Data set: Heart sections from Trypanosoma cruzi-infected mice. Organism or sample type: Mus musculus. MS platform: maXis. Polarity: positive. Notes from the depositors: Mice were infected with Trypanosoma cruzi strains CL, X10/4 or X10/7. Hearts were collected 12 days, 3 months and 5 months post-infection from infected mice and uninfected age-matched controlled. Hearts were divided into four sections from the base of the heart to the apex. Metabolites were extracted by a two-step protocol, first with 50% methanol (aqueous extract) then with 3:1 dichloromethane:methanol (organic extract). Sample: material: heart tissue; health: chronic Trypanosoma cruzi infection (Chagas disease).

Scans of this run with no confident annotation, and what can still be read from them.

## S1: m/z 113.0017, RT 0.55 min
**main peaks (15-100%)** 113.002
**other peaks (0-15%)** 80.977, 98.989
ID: Likely inorganic or metal-containing ion. Confidence 0.80.

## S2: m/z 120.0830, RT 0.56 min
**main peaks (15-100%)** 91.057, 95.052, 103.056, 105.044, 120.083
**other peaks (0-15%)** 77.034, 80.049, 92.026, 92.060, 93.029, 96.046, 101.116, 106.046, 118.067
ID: Mass differences fit NH3 to 103.056. Formula: undetermined. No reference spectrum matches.

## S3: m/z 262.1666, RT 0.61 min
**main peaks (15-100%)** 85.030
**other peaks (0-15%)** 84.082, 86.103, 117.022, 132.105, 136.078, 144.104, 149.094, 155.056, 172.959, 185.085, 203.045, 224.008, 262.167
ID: Tentative composition C12H24NO5+. This scan alone may not settle the call. Much of the strong signal is not assigned to this ion.

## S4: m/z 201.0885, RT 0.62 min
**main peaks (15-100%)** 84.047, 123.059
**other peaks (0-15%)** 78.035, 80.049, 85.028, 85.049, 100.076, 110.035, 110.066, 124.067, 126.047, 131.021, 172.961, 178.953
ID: Tentative composition C8H13N2O4+. This scan alone may not settle the call. Much of the strong signal is not assigned to this ion.

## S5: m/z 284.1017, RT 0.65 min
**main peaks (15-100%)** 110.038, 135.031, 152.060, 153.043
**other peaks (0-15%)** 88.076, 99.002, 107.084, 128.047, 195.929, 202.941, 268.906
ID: Composition C10H14N5O5+; not identified further. This scan alone may not settle the call. Much of the strong signal is not assigned to this ion.

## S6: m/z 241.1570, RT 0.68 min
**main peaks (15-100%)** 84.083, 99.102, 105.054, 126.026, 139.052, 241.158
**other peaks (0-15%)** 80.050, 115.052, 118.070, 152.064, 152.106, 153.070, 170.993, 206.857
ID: Fragments with one fitting formula: 80.050 C5H6N+. Formula: undetermined. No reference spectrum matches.

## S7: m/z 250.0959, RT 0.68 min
**main peaks (15-100%)** 136.063
**other peaks (0-15%)** 78.043, 85.031, 91.055 [C7H7+], 119.037, 120.081 [C8H10N+], 121.090, 123.057, 151.061 [C6H7N4O+ (loss of C4H5NO2)], 154.942, 175.988, 188.926, 217.128, 246.869
ID: Ion C10H12N5O3+, likely [M+H]+ of C10H11N5O3; structure open. This scan alone may not settle the call. Confidence 0.80.

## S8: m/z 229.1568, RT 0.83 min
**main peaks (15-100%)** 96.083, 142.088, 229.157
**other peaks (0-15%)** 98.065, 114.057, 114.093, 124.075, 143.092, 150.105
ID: Tentative composition C11H21N2O3+. This scan alone may not settle the call.

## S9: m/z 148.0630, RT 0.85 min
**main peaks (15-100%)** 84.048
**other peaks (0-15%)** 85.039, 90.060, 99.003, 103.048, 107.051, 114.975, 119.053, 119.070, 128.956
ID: Mass differences fit CH2O2 + H2O to 84.048. Formula: undetermined. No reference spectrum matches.

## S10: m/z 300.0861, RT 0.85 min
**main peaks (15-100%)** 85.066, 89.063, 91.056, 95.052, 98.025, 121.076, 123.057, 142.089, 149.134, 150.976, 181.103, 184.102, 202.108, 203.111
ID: Ion C9H19NO8P+, likely [M+H]+ of C9H18NO8P; structure open.

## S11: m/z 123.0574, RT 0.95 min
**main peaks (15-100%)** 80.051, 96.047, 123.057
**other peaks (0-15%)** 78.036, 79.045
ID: Mass differences fit HCN to 96.047, HNCO to 80.051, CH3NO to 78.036. Formula: undetermined. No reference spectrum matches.

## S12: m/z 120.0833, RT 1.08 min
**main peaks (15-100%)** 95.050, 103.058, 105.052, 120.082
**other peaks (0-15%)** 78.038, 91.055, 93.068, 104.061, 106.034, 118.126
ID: Mass differences fit NH3 to 103.058. Formula candidates: C5H14NS+, score 0.34. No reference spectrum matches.

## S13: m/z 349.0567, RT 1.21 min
**main peaks (15-100%)** 136.064, 137.049
**other peaks (0-15%)** 94.041, 97.030 [C5H5O2+], 110.997, 119.037, 120.082 [C8H10N+], 123.058, 134.993, 138.052, 145.021, 152.021, 190.964, 195.030
ID: Tentatively Inosine-5'-monophosphate, O=c1nc[nH]c2c1ncn2C1OC(COP(=O)(O)O)C(O)C1O (C10H13N4O8P, [M+H]+). Likely class: Purine nucleotides. Confidence 0.63.
Structure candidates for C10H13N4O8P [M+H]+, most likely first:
63% Inosine-5'-monophosphate, O=c1nc[nH]c2c1ncn2C1OC(COP(=O)(O)O)C(O)C1O
37% none of these

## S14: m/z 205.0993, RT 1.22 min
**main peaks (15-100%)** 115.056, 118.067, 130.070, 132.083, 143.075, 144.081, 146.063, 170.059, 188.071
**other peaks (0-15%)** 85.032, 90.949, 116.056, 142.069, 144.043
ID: Composition C11H13N2O2+; not identified further. This scan alone may not settle the call. Much of the strong signal is not assigned to this ion.

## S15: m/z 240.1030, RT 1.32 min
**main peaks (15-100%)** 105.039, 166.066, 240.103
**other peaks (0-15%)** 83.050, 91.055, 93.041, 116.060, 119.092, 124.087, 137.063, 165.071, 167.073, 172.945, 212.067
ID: Tentative composition C15H14NO2+. This scan alone may not settle the call.

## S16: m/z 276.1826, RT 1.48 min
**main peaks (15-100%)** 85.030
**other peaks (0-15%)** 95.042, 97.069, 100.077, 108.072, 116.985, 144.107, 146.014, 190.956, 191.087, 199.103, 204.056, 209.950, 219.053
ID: Tentative composition C13H26NO5+. This scan alone may not settle the call. Much of the strong signal is not assigned to this ion.

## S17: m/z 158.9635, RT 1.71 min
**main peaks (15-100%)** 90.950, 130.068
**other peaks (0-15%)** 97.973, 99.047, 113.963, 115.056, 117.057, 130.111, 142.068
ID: Likely inorganic or metal-containing ion. This scan alone may not settle the call. Confidence 0.57.

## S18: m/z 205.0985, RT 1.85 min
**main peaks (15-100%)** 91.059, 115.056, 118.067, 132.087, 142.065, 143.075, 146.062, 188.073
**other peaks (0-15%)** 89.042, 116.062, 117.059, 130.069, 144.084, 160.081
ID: Composition C11H13N2O2+; not identified further. This scan alone may not settle the call. Much of the strong signal is not assigned to this ion.

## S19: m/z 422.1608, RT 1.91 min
**main peaks (15-100%)** 76.023 [C2H6NS+], 84.049, 85.050, 88.022 [C3H6NS+], 92.019, 97.066 [C6H9O+], 102.057, 125.006 [C6H5OS+], 133.981, 142.034, 221.092 [C11H13N2O3+], 397.025
**other peaks (0-15%)** 85.015, 162.976
ID: Ion C16H28N3O8S+, likely [M+H]+ of C16H27N3O8S; structure open. This scan alone may not settle the call. Confidence 0.71.

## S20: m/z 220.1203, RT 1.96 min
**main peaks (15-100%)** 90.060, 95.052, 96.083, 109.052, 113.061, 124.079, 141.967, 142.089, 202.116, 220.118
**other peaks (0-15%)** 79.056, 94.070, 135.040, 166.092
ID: Tentative composition C9H18NO5+. This scan alone may not settle the call. Much of the strong signal is not assigned to this ion.

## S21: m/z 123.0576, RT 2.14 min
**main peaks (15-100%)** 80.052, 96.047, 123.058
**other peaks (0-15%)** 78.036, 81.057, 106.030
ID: Mass differences fit HCN to 96.047, HNCO to 80.052. Formula: undetermined. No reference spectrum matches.

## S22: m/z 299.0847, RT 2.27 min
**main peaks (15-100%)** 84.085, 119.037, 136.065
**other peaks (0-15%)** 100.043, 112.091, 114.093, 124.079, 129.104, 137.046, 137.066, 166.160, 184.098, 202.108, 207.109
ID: Formula candidates: C10H16N2NaO7+, score 0.12. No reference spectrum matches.

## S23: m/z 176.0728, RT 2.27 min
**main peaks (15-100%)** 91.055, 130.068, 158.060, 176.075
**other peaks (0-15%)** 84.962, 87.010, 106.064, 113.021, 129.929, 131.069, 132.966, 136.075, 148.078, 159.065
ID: Mass differences fit CO to 148.078, CH2O2 to 130.068. Formula candidates: C7H14NO2S+, score 0.36. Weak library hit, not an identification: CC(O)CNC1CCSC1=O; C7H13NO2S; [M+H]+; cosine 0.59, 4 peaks.

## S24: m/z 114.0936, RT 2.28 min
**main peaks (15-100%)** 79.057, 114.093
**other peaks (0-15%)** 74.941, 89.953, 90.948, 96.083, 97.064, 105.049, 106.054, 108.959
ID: Mass differences fit H2O to 96.083, H2O + NH3 to 79.057. Formula: undetermined. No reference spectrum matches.

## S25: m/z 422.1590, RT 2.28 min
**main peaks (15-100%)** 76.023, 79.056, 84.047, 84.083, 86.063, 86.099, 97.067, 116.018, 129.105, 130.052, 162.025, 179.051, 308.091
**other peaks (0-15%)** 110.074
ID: Tentative composition C16H28N3O8S+. This scan alone may not settle the call. Much of the strong signal is not assigned to this ion.

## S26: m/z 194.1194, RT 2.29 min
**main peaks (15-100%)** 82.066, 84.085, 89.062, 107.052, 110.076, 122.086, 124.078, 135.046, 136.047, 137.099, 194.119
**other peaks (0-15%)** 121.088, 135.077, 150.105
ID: Composition C11H16NO2+; not identified further. This scan alone may not settle the call. Much of the strong signal is not assigned to this ion.

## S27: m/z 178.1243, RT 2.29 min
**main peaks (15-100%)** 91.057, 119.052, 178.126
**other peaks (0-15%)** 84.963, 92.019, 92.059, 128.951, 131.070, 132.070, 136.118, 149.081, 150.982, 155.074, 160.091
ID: Composition C11H16NO+; not identified further. This scan alone may not settle the call. Much of the strong signal is not assigned to this ion.

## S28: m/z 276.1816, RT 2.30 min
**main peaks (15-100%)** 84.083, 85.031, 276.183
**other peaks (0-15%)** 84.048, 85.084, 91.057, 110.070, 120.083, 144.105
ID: Tentative composition C13H26NO5+. Much of the strong signal is not assigned to this ion.

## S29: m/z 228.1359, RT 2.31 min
**main peaks (15-100%)** 82.069, 84.083, 109.078, 114.093 [C6H12NO+], 150.106, 151.109 [C5H15N2O3+ (loss of C5H3N)], 196.109 [C9H14N3O2+ (loss of CH4O)]
**other peaks (0-15%)** 88.028, 94.060, 110.082, 125.073, 133.077 [C8H9N2+ (loss of C2H9NO3)], 136.951, 145.038
ID: Tentative composition C10H18N3O3+. This scan alone may not settle the call. Confidence 0.70.
